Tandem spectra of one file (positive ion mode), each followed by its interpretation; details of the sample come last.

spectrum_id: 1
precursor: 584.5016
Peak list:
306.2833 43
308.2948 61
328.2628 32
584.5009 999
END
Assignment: Ion formula probably C36H67NNaO3+. Another ion of the same compound would help confirm this. RT = 709 s

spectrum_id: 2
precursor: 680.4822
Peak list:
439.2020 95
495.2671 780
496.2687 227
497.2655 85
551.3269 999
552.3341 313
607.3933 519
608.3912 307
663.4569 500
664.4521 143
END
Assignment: Likely Tris(2,4-di-tert-butylphenyl)phosphate, CC(C)(C)c1ccc(OP(=O)(Oc2ccc(C(C)(C)C)cc2C(C)(C)C)Oc2ccc(C(C)(C)C)cc2C(C)(C)C)c(C(C)(C)C)c1 (C42H63O4P, [M+NH4]+). Class: Organic phosphoric acids and derivatives. (p = 0.80). RT = 709 s.
Ranked candidates for C42H63O4P [M+NH4]+: Tris(2,4-di-tert-butylphenyl)phosphate, CC(C)(C)c1ccc(OP(=O)(Oc2ccc(C(C)(C)C)cc2C(C)(C)C)Oc2ccc(C(C)(C)C)cc2C(C)(C)C)c(C(C)(C)C)c1, p=80% | something else, p=20%

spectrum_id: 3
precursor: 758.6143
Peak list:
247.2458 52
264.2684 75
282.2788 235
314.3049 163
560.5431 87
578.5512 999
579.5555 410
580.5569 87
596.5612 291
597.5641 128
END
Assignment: Tentatively the lipid HexCer 37:1;O3 (C43H83NO9, [M+H]+). (p = 0.64). RT = 656 s

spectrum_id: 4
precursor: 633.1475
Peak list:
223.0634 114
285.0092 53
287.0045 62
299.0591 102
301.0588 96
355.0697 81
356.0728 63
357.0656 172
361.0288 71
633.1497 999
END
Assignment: Reads as siloxane background ion. This scan alone may not settle the call. (p = 0.92). RT = 570 s

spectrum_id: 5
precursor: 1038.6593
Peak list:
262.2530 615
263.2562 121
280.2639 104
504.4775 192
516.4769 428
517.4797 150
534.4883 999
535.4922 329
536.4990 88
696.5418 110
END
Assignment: Ion C52H96NO19+, likely [M+H]+ of C52H95NO19; structure open. RT = 559 s

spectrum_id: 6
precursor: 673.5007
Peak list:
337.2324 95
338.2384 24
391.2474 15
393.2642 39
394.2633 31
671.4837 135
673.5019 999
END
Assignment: Peaks explained: 393.2642 C23H37O5+, 391.2474 C23H35O5+. Ion formula probably C39H70NaO7+. RT = 600 s

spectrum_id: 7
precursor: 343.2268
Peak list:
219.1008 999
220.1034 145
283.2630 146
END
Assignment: The ion is C22H31O3+. (p = 0.95). RT = 467 s.
Ranked candidates for C22H32O4 [M+H-H2O]+: Cannabigerolic acid, CCCCCc1cc(O)c(CC=C(C)CCC=C(C)C)c(O)c1C(=O)O, p=30% | something else, p=70%

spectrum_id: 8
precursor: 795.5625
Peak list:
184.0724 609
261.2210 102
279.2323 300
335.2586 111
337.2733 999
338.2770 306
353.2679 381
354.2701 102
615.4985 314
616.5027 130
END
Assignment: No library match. No formula scored well. Precursor loses C6H12O6 to 615.4985. RT = 601 s

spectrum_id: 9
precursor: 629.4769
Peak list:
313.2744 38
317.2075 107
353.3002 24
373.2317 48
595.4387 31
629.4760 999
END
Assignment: Fragments: 317.2075 C18H30NaO3+, 313.2744 C19H37O3+. Ion formula probably C37H66NaO6+. RT = 651 s

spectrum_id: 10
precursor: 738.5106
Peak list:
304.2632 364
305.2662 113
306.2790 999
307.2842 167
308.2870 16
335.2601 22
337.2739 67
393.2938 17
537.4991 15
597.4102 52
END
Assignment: [M+H]+ of C41H72NO8P; a weak lead is CCC=CCC=CCC=CCCCCCCCC(=O)OCC(O)COP(=O)(O)OCCNC(=O)CCCCCCCC=CCC=CCCCCC or something close to it. Class: Glycerophospholipids. (p = 0.51). RT = 551 s.
Ranked candidates for C41H72NO8P [M+H]+: CCC=CCC=CCC=CCCCCCCCC(=O)OCC(O)COP(=O)(O)OCCNC(=O)CCCCCCCC=CCC=CCCCCC, p=51% | something else, p=49%

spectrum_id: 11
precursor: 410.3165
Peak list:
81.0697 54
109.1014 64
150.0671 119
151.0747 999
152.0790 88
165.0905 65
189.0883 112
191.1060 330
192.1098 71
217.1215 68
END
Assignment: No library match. No formula scored well. Fragments with one fitting formula: 109.1014 C8H13+, 81.0697 C6H9+. RT = 590 s

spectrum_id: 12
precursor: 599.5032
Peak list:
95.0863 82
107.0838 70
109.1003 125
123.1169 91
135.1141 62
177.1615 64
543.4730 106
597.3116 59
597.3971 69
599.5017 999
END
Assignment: Peaks explained: 123.1169 C9H15+, 109.1003 C8H13+, 95.0863 C7H11+. Ion formula probably C39H67O4+. RT = 615 s

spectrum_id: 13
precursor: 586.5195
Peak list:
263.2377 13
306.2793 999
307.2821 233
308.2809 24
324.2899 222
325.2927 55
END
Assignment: Ion C38H68NO3+, likely [M+H]+ of C38H67NO3; structure open. (p = 0.89). RT = 681 s.
Ranked candidates for C38H67NO3 [M+H]+: CCCCCC=CCC=CCCCCCCCC(=O)NCCOC(=O)CCCCCCCC=CCC=CCCCCC (in silico), p=17% | CCCCCC=CCC=CCCCCCCCC(=O)N(CCO)C(=O)CCCCCCCC=CCC=CCCCCC, p=14% | something else, p=69%

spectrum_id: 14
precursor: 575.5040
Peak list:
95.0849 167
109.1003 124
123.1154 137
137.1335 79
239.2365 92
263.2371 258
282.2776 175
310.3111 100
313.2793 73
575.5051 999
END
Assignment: Ion formula probably C37H67O4+. RT = 635 s

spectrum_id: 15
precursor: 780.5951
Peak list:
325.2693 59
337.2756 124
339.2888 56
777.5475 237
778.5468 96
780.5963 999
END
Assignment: The ion is C43H83NNaO9+. Another ion of the same compound would help confirm this. RT = 656 s

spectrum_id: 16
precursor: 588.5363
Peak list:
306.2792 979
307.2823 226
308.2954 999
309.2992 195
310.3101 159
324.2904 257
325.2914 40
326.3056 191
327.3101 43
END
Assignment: Ion C38H70NO3+, likely [M+H]+ of C38H69NO3; structure open. (p = 0.84). RT = 713 s.
Ranked candidates for C38H69NO3 [M+H]+: CCCCCC=CCC=CCCCCCCCC(=O)NCCOC(=O)CCCCCCCC=CCCCCCCCC (in silico), p=14% | something else, p=86%

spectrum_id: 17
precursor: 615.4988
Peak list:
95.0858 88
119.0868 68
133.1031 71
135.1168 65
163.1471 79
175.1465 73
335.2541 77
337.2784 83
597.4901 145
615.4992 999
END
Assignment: The ion is C39H67O5+. RT = 544 s

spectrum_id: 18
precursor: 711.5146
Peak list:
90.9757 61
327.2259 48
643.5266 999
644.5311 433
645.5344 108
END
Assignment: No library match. Candidate ion formulas, none certain: C41H76O5PS+ (score 0.10, explains 90%). RT = 755 s

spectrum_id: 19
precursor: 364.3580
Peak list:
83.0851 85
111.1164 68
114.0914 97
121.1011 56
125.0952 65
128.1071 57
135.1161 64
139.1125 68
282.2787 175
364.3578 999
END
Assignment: Tentatively the lipid FA 18:1 amide of cyclohexylamine (C24H45NO, [M+H]+). (p = 0.55). RT = 585 s

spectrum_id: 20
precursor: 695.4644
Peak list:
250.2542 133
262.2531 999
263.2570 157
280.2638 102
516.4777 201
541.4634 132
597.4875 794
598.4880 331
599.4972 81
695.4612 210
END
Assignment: Ion formula probably C39H68O8P+. Some main peaks are unassigned, so the spectrum may be mixed. RT = 597 s

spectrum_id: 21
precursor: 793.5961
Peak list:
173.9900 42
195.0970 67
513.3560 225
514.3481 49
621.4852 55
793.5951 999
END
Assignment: Ion C48H82NaO7+, likely [M+Na]+ of C48H82O7; structure open. This scan alone may not settle the call. (p = 0.75). RT = 747 s

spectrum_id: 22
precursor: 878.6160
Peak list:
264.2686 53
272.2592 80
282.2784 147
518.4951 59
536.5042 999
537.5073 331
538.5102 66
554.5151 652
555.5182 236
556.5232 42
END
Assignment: Peaks explained: 554.5151 C34H68NO4+, 536.5042 C34H66NO3+. Tentatively the lipid Hex2Cer 34:1;O3 (C46H87NO14, [M+H]+). (p = 0.74). RT = 582 s

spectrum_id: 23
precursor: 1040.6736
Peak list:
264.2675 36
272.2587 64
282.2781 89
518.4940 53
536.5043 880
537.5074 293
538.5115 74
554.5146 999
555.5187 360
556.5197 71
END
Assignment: Ion formula probably C52H98NO19+. Some main peaks are unassigned, so the spectrum may be mixed. RT = 569 s

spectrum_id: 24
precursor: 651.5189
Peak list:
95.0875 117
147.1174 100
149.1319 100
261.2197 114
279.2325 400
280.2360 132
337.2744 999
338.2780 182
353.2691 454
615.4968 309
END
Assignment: Fragment formulas: 615.4968 C39H67O5+, 353.2691 C21H37O4+, 337.2744 C21H37O3+, 279.2325 C18H31O2+, 149.1319 C11H17+, 147.1174 C11H15+. Ion formula probably C39H71O7+. RT = 599 s

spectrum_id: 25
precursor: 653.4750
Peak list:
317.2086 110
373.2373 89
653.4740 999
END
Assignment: Ion formula probably C39H66NaO6+. RT = 631 s

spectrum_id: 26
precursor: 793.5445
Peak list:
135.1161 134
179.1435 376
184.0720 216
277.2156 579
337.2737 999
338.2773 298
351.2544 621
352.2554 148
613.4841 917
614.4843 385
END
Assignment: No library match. No formula scored well. Fragments with one fitting formula: 135.1161 C10H15+. RT = 584 s

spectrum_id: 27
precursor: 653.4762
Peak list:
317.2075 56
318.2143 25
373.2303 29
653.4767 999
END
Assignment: Ion formula probably C39H66NaO6+. RT = 629 s

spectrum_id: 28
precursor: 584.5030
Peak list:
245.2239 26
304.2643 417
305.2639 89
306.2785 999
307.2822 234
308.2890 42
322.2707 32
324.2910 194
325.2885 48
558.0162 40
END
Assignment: Ion C38H66NO3+, likely [M+H]+ of C38H65NO3; structure open. Class: Fatty Acyls. (p = 0.84). RT = 658 s.
Ranked candidates for C38H65NO3 [M+H]+: CCC=CCC=CCC=CCCCCCCCC(=O)NCCOC(=O)CCCCCCCC=CCC=CCCCCC (in silico), p=11% | something else, p=89%

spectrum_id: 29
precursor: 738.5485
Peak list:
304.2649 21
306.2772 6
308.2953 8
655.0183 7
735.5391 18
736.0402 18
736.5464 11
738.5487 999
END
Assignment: The ion is C40H77NNaO9+. Another ion of the same compound would help confirm this. RT = 603 s

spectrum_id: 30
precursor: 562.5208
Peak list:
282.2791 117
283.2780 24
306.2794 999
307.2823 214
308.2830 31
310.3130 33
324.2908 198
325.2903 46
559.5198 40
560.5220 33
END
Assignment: Fragments: 306.2794 C20H36NO+, 282.2791 C18H36NO+. Ion C36H68NO3+, likely [M+H]+ of C36H67NO3; structure open. (p = 0.73). RT = 709 s.
Ranked candidates for C36H67NO3 [M+H]+: CCCCCC=CCC=CCCCCCCCC(=O)NCCOC(=O)CCCCCCCCCCCCCCC (in silico), p=15% | 2-(hexadecanoylamino)ethyl (9Z,12Z)-octadeca-9,12-dienoate, CCCCCC=CCC=CCCCCCCCC(=O)OCCNC(=O)CCCCCCCCCCCCCCC, p=3% | something else, p=82%

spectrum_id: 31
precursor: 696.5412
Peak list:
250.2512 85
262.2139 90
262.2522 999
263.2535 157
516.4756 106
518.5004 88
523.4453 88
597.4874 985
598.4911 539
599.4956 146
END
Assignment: Ion C40H74NO8+, likely [M+H]+ of C40H73NO8; structure open. Class: Sphingolipids. This scan alone may not settle the call. (p = 0.92). RT = 598 s

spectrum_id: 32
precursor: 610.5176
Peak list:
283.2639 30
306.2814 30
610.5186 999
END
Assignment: Ion C38H69NNaO3+, likely [M+Na]+ of C38H69NO3; structure open. Another ion of the same compound would help confirm this. (p = 0.78). RT = 713 s

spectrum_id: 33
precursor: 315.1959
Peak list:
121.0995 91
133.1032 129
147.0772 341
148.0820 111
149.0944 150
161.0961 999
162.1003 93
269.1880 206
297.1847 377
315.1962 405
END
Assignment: Ion formula probably C20H27O3+. This spectrum alone may not be enough to confirm it. (p = 0.78). RT = 450 s

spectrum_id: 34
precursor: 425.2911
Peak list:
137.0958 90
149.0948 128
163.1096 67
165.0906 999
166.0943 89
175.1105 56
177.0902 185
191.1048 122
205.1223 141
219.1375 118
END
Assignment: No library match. Candidate ion formulas, none certain: C25H37N4O2+ (score 0.31, explains 81%). Fragments with one fitting formula: 137.0958 C9H13O+. RT = 641 s

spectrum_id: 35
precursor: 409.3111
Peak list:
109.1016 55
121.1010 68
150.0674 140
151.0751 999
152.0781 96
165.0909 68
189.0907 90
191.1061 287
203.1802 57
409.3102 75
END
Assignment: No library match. Candidate ion formulas, none certain: C28H41O2+ (score 0.76, explains 61%). Fragments with one fitting formula: 121.1010 C9H13+, 109.1016 C8H13+. RT = 588 s

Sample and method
Source given for the study: food metagenome
Instrument: maXis
Study design: Food and beverage samples from Italy, including plants, insects, dairy and processed foods, were profiled by untargeted LC-MS/MS after ethanol-water extraction. The design is a survey of many food types, with no treatment groups.
Material: Osvego buiscuits
Method: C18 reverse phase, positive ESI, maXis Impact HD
Food source: complex
Extract: ethanol-water (19:1)
Project: GFOP - Food - Italy - Italy plate2
